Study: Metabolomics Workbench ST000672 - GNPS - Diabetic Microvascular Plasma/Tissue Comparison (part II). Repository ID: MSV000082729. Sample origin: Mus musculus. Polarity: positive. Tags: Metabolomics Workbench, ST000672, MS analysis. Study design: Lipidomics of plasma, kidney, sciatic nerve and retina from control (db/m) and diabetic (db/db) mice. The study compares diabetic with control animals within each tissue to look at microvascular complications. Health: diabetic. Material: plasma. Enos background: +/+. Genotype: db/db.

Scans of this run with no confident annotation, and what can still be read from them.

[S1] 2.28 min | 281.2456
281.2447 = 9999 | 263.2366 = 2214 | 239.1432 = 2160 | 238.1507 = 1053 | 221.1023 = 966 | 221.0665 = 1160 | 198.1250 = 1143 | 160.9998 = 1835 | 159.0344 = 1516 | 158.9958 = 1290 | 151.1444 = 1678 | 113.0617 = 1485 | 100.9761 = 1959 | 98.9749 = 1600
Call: Precursor loses H2O to 263.2366. No formula scored well. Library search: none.

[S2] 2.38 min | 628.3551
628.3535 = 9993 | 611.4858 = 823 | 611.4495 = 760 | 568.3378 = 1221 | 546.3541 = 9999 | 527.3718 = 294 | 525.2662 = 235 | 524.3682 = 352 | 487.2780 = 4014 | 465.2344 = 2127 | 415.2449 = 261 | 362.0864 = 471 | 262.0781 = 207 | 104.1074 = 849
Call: Precursor loses C2H4O2 to 568.3378. Fragments with one fitting formula: 104.1074 C5H14NO+. No formula scored well. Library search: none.

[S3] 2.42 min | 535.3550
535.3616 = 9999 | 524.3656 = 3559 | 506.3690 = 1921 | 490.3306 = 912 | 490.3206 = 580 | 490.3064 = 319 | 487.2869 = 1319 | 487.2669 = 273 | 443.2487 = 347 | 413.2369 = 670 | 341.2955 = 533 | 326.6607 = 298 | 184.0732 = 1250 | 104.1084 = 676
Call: Fragments with one fitting formula: 104.1084 C5H14NO+. Commonly read as 104.1084 (choline), though other structures fit. No formula scored well. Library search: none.

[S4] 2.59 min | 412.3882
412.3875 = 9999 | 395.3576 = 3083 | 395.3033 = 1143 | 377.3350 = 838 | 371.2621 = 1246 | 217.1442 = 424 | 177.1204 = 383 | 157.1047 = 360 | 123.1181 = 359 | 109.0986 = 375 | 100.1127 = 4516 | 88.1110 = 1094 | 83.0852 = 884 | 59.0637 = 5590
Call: Fragments with one fitting formula: 123.1181 C9H15+, 100.1127 C6H14N+, 88.1110 C5H14N+, 83.0852 C6H11+. No formula scored well. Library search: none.

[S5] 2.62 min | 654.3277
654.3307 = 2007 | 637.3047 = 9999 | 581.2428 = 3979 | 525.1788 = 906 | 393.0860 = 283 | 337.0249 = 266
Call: Ion formula probably C33H54NO8P2+. Confidence 0.51.
Chance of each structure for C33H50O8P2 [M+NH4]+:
- CC(C)(C)c1ccc(OP2(=O)OCC3(CO2)COP(=O)(Oc2ccc(C(C)(C)C)cc2C(C)(C)C)OC3)c(C(C)(C)C)c1 38%
- not listed 62%
Peak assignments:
- 654.3307 = precursor
- 637.3047 = C33H51O8P2+ loss of NH3
- 581.2428 = C29H43O8P2+ loss of C4H11N
- 525.1788 = C25H35O8P2+

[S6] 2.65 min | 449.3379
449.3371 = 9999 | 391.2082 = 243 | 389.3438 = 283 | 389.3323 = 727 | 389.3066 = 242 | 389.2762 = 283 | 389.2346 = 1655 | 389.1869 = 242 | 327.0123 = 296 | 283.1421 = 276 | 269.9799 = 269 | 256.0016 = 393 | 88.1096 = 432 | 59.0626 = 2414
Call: No formula scored well. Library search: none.

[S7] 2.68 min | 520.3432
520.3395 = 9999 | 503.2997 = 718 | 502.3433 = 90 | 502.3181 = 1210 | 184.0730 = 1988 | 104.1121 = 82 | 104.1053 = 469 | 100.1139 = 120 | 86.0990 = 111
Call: Tentatively the lipid LPC 18:2 (C26H50NO7P, [M+H]+).

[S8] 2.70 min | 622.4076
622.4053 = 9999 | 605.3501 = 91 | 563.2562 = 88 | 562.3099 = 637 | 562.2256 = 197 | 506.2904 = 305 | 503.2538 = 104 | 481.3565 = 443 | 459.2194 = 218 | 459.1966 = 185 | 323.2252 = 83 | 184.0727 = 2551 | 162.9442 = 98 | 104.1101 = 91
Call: Likely formula C31H60NO9P ([M+H]+, ion C31H61NO9P+). Confidence 0.72.
Peak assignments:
- 622.4053 = precursor
- 506.2904 = C24H45NO8P+
- 481.3565 = C28H49O6+
- 184.0727 = C5H15NO4P+

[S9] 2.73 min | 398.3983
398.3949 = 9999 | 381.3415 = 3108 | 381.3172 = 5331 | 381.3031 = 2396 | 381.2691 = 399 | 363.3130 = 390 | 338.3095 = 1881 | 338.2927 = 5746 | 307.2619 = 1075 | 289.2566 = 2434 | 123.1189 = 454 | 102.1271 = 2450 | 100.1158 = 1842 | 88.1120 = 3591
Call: Fragments with one fitting formula: 102.1271 C6H16N+, 88.1120 C5H14N+. No formula scored well. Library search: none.

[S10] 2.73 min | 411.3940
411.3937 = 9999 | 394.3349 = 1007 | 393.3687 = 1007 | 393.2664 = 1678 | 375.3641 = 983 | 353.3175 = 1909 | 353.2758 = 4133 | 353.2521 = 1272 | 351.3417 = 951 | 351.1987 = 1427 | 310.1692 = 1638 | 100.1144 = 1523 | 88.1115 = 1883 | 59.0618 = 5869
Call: Ion formula probably C25H51N2O2+. This ion alone may not settle the call.

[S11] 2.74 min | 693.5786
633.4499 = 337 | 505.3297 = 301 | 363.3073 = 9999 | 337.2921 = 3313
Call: Formula candidates: C39H82O7P+ 0.27; C46H77O4+ 0.09. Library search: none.

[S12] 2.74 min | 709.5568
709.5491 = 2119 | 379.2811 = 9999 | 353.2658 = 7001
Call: Formula candidates: C40H78NaO8+ 0.20. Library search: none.

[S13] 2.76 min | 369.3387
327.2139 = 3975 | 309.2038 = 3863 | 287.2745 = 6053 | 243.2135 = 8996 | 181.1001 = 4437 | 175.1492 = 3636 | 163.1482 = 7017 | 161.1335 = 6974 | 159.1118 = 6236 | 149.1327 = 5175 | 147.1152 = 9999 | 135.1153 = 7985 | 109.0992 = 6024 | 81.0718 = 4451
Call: Fragments with one fitting formula: 161.1335 C12H17+, 149.1327 C11H17+. No formula scored well. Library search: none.

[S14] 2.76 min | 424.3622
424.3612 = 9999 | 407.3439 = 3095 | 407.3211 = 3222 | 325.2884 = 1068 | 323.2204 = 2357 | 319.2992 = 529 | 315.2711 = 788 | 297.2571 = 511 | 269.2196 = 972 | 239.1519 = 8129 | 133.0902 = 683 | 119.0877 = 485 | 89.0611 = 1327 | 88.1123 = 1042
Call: Ion formula probably C22H50NO6+. A better scan would help confirm this.

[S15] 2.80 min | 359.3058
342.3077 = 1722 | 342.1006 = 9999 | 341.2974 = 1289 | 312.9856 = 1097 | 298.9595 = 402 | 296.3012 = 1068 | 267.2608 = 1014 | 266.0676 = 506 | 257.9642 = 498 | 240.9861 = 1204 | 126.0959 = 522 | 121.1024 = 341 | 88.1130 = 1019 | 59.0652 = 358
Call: Precursor loses H2O to 341.2974. Fragments with one fitting formula: 88.1130 C5H14N+. No formula scored well. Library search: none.

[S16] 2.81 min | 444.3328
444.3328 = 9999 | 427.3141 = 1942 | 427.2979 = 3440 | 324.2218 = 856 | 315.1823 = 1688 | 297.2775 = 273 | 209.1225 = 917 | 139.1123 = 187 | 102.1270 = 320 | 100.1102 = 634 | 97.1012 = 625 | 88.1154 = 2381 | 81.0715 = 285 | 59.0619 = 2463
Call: Ion formula probably C24H46NO6+. This spectrum alone may not be enough to confirm it.

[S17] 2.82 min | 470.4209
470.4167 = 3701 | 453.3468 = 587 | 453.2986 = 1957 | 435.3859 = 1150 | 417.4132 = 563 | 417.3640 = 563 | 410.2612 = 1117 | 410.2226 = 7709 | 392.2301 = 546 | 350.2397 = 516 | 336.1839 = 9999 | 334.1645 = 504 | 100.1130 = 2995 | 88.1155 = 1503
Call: Precursor loses H2O + NH3 to 435.3859. Fragments with one fitting formula: 100.1130 C6H14N+. No formula scored well. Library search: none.

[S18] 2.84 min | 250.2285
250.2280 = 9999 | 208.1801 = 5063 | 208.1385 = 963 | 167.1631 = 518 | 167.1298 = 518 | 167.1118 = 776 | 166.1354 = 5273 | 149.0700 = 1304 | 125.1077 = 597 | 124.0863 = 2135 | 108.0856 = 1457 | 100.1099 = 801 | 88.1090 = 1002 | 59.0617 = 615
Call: Likely formula C15H27N3 ([M+H]+, ion C15H28N3+). A better scan would help confirm this. Confidence 0.75.
Peak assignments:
- 250.2280 = precursor
- 208.1801 = C12H22N3+ loss of C3H6
- 166.1354 = C9H16N3+ loss of C6H12
- 125.1077 = C7H13N2+
- 124.0863 = C6H10N3+
- 59.0617 = C2H7N2+

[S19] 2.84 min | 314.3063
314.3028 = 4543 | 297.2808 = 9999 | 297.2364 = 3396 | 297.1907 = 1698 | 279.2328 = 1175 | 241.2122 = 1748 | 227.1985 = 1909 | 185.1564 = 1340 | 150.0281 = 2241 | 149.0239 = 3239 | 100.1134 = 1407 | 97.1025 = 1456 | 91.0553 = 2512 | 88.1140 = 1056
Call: Ion formula probably C19H40NO2+.

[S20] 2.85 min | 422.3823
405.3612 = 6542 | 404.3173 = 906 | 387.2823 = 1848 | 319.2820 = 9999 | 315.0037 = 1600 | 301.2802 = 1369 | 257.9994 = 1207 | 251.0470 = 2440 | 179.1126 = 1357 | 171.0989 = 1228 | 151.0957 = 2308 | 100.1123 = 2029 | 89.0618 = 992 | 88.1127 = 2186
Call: Ion formula C23H52NO5+; adduct and structure open. A better scan would help confirm this.

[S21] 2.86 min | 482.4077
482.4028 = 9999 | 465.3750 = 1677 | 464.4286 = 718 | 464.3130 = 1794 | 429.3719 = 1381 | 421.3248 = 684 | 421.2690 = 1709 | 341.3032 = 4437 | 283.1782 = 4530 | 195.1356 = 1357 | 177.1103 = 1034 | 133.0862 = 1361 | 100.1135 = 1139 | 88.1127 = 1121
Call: Ion formula probably C25H56NO7+. This spectrum alone may not be enough to confirm it.

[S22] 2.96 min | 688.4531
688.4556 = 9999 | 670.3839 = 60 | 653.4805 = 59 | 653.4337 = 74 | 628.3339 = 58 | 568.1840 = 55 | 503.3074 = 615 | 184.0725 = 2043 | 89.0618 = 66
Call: Tentatively the lipid PS O-30:3 (C36H66NO9P, [M+H]+). Confidence 0.68.
Peak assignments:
- 688.4556 = precursor
- 184.0725 = C5H15NO4P+

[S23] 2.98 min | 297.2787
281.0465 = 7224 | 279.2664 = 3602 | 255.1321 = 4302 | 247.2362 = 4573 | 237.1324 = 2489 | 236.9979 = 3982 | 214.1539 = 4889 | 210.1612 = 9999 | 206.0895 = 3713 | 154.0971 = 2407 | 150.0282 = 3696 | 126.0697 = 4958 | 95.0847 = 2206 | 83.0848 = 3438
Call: Fragments with one fitting formula: 83.0848 C6H11+. No formula scored well. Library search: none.

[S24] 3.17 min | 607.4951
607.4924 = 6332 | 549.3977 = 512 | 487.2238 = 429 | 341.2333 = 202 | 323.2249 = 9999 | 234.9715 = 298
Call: Formula candidates: C37H67O6+ 0.12. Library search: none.

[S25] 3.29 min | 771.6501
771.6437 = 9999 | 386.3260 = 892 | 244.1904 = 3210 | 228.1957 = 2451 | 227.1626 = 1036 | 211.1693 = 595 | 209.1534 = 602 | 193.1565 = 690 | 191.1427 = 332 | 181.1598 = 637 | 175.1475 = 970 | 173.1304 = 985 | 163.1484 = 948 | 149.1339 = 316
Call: Fragments with one fitting formula: 163.1484 C12H19+, 149.1339 C11H17+. No formula scored well. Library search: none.

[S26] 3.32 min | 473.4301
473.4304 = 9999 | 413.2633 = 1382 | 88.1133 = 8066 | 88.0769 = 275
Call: Fragments with one fitting formula: 88.1133 C5H14N+. Formula candidates: C27H57N2O4+ 0.45. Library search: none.

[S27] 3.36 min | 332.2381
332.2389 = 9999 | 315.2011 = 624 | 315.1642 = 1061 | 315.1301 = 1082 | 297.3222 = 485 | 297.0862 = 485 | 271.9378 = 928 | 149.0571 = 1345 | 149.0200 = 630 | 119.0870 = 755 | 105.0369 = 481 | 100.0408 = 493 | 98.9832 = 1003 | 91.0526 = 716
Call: Fragments with one fitting formula: 100.0408 C4H6NO2+. No formula scored well. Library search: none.

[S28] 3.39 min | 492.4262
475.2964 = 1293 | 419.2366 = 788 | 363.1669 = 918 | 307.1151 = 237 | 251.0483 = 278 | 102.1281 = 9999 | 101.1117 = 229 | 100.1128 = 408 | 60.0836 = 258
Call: Fragments with one fitting formula: 102.1281 C6H16N+. Formula candidates: C27H58NO6+ 0.39. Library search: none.

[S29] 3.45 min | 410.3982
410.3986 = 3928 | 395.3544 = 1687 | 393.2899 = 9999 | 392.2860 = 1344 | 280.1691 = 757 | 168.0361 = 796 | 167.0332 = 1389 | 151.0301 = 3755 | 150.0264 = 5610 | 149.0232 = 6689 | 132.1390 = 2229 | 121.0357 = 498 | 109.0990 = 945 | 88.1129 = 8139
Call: Fragments with one fitting formula: 132.1390 C7H18NO+, 88.1129 C5H14N+. No formula scored well. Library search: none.
